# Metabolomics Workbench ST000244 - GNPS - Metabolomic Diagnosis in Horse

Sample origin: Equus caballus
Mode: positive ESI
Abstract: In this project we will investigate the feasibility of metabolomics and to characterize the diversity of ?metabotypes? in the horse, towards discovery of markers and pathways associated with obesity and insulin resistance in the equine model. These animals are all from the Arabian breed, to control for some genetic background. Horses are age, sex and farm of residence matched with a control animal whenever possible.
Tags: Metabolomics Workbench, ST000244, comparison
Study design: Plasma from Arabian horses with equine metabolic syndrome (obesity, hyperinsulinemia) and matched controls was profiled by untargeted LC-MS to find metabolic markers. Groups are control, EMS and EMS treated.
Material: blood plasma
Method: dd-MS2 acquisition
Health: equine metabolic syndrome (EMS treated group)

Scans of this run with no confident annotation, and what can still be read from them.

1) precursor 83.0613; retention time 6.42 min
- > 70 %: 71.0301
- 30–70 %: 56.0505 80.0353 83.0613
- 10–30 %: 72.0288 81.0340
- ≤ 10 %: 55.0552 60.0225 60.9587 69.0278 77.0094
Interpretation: Mass differences fit HCN to 56.0505. Low-mass fragments fit 56.0505 C3H6N+.

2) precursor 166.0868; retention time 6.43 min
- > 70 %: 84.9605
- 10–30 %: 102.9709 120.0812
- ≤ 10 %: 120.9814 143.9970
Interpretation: Ion formula C9H12NO2+; adduct and structure open. Some main peaks are unassigned, so the spectrum may be mixed.

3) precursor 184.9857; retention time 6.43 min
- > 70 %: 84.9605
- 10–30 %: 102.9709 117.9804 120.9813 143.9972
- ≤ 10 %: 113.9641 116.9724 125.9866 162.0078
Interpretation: Likely inorganic or metal-containing ion. Confidence 0.80.

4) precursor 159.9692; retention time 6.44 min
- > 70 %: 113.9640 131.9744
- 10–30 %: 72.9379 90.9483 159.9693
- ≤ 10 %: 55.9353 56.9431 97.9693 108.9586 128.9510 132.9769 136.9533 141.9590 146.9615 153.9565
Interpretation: Likely inorganic or metal-containing ion. Confidence 0.80.

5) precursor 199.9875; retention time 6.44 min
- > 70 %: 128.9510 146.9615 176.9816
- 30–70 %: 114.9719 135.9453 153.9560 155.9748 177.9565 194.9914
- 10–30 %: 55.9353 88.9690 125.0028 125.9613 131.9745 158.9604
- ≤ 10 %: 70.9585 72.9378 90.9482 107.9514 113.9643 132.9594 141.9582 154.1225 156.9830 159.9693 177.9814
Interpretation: Likely inorganic or metal-containing ion. Confidence 0.80.

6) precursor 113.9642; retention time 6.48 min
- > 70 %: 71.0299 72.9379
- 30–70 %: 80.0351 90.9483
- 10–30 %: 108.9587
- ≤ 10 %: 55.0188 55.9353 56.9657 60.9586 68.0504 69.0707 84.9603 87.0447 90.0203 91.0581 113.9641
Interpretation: Likely iron adduct ion: FeC2H4NO+. Confidence 0.97.

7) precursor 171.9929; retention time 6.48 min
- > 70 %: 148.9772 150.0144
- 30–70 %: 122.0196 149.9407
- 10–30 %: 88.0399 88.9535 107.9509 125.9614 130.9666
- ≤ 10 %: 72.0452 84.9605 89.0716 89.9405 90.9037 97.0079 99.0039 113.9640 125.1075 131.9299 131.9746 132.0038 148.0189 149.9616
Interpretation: Likely iron adduct ion: FeC4H8N2O2+. Confidence 0.87.

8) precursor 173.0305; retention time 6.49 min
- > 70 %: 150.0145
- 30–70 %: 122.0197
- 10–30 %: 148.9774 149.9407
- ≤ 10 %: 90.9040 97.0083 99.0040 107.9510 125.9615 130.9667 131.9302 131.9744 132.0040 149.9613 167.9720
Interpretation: Likely inorganic or metal-containing ion. This scan alone may not settle the call. Confidence 0.78.

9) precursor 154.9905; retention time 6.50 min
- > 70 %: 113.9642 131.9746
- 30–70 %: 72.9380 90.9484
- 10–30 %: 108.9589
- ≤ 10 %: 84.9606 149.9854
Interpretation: Likely inorganic or metal-containing ion. Confidence 0.80.

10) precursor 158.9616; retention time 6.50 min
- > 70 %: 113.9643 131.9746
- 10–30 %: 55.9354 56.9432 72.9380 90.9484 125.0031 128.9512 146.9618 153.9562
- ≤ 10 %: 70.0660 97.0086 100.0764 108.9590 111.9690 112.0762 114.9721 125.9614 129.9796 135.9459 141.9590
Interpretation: Likely inorganic or metal-containing ion. Confidence 0.80.

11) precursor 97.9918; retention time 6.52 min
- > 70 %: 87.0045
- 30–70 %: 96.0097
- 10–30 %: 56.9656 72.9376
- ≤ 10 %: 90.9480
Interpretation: Likely inorganic or metal-containing ion. This scan alone may not settle the call. Confidence 0.73.

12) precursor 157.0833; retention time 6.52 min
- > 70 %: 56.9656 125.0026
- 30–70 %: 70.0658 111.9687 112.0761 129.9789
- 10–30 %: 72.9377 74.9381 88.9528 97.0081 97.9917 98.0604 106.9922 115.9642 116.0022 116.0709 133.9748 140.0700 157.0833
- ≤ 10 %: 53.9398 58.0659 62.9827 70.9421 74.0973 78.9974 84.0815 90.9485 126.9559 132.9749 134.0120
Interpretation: Low-mass fragments fit 116.0709 C5H10NO2+, 84.0815 C5H10N+.

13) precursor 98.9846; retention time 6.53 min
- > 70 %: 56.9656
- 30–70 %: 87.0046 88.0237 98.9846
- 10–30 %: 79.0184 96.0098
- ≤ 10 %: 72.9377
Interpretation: Best ion formula, uncertain: C2H4KO2+. Some main peaks are unassigned, so the spectrum may be mixed.

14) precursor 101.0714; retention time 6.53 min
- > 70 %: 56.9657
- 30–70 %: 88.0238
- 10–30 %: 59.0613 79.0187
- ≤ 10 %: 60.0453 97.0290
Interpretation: Best ion formula, uncertain: C4H9N2O+. This spectrum alone may not be enough to confirm it. Some main peaks are unassigned, so the spectrum may be mixed.

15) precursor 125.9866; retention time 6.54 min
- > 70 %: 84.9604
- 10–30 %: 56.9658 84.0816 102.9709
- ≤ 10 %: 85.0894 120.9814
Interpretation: Likely inorganic or metal-containing ion. Confidence 0.80.
